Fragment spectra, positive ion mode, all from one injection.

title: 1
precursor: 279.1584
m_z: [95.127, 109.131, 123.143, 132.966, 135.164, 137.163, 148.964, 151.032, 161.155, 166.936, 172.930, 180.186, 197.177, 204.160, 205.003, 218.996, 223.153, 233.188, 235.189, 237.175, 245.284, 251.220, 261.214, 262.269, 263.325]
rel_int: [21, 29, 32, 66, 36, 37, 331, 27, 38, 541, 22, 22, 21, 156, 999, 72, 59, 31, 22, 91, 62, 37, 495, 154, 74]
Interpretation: The ion is C16H23O4+. This scan alone may not settle the call. Much of the strong signal is not assigned to this ion. tR 1986 s.

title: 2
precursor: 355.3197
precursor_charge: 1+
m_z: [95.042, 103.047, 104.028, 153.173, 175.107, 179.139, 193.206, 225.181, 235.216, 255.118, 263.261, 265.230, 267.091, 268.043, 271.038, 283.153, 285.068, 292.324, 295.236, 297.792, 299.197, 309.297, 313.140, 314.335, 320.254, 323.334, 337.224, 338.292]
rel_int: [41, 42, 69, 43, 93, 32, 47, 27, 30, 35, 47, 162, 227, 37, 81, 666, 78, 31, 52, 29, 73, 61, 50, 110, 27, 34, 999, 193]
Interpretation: The ion is C22H43O3+. This scan alone may not settle the call. Much of the strong signal is not assigned to this ion. tR 1992 s.

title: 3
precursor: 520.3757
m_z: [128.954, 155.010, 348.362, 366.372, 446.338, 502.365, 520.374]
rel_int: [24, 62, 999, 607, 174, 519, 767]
ion: [null, "C3H8O5P+", "C24H46N+", "C24H48NO+", "C24H49NO4P+", "C27H53NO5P+", "precursor"]
Interpretation: Probably LPC O-19:2, C27H54NO6P, as [M+H]+. (p = 0.81). tR 2006 s.

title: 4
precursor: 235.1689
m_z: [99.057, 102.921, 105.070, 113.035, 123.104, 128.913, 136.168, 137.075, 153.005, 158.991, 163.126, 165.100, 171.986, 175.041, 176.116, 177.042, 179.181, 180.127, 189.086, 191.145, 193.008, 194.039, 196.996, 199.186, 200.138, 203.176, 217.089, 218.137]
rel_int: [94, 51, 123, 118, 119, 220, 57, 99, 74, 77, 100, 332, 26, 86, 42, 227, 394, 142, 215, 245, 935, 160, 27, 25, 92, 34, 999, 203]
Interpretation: Best ion formula, uncertain: C15H23O2+. This scan alone may not settle the call. Much of the strong signal is not assigned to this ion. tR 1958 s.

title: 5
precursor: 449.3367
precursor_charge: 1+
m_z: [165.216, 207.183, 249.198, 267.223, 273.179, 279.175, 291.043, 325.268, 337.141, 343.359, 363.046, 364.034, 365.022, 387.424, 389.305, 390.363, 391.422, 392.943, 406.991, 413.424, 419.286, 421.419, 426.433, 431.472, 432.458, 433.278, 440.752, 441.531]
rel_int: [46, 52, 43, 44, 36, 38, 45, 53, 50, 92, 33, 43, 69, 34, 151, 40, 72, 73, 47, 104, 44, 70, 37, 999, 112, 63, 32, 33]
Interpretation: Best ion formula, uncertain: C26H45N2O4+. This scan alone may not settle the call. Much of the strong signal is not assigned to this ion. tR 2024 s.

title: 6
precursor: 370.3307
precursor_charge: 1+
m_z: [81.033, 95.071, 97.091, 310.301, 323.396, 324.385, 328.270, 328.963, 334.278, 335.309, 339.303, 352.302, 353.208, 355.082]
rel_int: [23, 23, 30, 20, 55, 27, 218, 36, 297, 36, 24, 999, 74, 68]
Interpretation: Best ion formula, uncertain: C22H44NO3+. Much of the strong signal is not assigned to this ion. tR 2003 s.

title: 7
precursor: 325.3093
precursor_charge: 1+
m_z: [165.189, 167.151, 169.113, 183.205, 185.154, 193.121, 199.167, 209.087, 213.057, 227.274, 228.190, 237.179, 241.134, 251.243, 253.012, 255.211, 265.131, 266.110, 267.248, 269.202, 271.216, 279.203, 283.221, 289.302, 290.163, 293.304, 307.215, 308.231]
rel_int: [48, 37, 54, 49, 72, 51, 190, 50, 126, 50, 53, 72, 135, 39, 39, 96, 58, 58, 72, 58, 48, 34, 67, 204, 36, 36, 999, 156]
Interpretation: Best ion formula, uncertain: C21H41O2+. This scan alone may not settle the call. Much of the strong signal is not assigned to this ion. tR 1964 s.

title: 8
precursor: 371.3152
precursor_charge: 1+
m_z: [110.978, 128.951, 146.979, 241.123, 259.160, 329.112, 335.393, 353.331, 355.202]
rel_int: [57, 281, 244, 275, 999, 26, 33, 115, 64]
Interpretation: The ion is C22H43O4+. This scan alone may not settle the call. Much of the strong signal is not assigned to this ion. tR 1996 s.

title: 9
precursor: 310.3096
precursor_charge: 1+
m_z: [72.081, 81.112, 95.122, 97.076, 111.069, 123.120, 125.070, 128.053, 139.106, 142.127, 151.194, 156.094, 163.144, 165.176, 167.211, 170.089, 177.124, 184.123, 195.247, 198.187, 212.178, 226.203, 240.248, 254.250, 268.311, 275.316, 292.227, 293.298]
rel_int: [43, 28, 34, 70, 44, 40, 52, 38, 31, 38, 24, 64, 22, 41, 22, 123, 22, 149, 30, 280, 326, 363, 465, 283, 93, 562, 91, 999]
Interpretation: Best ion formula, uncertain: C20H40NO+. Much of the strong signal is not assigned to this ion. tR 1971 s.

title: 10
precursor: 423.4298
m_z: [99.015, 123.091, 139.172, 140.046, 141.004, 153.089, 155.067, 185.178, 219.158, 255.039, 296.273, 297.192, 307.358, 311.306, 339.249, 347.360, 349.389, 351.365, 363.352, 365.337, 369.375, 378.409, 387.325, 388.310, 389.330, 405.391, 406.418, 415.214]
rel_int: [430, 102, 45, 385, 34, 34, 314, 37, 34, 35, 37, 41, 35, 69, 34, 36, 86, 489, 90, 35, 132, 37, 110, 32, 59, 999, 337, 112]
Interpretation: Best ion formula, uncertain: C27H55N2O+. This scan alone may not settle the call. Much of the strong signal is not assigned to this ion. tR 1991 s.

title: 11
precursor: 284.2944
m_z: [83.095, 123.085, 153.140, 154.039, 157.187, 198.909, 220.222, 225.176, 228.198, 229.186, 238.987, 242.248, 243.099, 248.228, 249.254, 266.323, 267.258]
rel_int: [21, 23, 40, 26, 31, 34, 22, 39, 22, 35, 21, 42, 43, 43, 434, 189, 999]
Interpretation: Best ion formula, uncertain: C18H38NO+. tR 2014 s.

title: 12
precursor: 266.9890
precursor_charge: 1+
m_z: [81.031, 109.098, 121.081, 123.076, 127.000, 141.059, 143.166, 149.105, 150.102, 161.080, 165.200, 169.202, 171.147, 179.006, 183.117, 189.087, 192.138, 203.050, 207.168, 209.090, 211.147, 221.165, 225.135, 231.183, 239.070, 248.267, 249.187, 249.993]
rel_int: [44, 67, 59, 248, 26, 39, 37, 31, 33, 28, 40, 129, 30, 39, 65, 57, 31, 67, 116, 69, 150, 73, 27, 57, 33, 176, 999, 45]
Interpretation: Likely inorganic or metal-containing ion. This scan alone may not settle the call. (p = 0.78). tR 2018 s.

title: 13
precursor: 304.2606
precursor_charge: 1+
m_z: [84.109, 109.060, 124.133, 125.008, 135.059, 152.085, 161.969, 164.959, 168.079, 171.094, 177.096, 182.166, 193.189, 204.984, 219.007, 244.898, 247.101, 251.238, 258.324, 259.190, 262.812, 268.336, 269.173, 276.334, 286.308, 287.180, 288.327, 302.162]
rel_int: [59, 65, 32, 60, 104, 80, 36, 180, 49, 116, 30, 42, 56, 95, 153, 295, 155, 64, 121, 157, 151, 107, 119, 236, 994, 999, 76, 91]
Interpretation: Best ion formula, uncertain: C18H35NNaO+. This ion alone may not settle the call. tR 1974 s.

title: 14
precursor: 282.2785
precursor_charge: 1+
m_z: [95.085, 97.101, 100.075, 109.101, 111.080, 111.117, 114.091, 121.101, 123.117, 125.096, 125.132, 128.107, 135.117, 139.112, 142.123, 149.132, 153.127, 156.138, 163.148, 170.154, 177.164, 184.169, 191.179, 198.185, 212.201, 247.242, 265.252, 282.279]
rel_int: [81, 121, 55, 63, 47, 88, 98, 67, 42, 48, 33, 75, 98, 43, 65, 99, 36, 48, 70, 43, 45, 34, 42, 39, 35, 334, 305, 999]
ion: ["C7H11+", "C7H13+", "C5H10NO+", "C8H13+", "C7H11O+", "C8H15+", "C6H12NO+", "C9H13+", "C9H15+", "C8H13O+", "C9H17+", "C7H14NO+", "C10H15+", "C9H15O+", "C8H16NO+", "C11H17+", "C10H17O+", "C9H18NO+", null, "C10H20NO+", null, "C11H22NO+", null, "C12H24NO+", "C13H26NO+", "C18H31+", "C18H33O+", "precursor"]
Interpretation: Tentatively the lipid FA 18:1 amide (C18H35NO, [M+H]+). (p = 0.61). tR 1968 s.

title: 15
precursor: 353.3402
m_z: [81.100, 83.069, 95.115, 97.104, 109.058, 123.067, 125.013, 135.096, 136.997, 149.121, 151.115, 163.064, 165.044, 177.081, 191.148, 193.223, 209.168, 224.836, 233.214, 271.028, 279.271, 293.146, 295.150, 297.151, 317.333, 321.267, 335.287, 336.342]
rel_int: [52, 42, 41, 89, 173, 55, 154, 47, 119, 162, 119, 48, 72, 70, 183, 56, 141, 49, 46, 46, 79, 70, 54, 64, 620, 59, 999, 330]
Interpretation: The ion is C23H45O2+. This scan alone may not settle the call. Much of the strong signal is not assigned to this ion. tR 2008 s.

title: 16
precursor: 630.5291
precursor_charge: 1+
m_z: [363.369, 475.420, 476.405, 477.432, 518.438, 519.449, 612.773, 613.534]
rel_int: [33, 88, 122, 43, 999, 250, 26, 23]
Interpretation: Likely inorganic or metal-containing ion. This scan alone may not settle the call. (p = 0.78). tR 1987 s.

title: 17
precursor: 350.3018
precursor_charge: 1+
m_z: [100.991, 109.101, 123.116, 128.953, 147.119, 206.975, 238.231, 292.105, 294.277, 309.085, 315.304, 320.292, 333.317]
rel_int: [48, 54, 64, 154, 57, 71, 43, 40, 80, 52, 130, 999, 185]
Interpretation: Precursor loses CH2O to 320.292. Low-mass fragments fit 123.116 C9H15+, 109.101 C8H13+. tR 1978 s.

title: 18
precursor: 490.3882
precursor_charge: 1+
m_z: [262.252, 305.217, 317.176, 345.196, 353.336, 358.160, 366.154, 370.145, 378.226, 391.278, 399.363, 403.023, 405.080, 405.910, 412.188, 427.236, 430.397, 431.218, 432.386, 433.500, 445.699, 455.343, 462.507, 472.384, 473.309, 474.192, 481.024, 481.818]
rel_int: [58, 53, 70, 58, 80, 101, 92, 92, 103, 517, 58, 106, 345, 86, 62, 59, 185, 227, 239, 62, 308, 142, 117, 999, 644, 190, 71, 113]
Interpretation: Best ion formula, uncertain: C30H52NO4+. tR 1954 s.

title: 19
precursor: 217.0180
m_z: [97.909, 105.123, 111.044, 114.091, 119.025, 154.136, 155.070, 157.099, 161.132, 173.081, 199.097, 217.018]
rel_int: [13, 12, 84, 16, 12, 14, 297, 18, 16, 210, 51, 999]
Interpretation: Low-mass fragments fit 111.044 C6H7O2+. tR 1997 s.

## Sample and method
Organism: Homo sapiens
Instrument: LTQ Orbitrap Velos
Material: Calu-3 2B4 cells
Treatment: MERS-CoV delta16 mutant infection
Time: 7 hours
Method: lipidomics, positive mode
Study: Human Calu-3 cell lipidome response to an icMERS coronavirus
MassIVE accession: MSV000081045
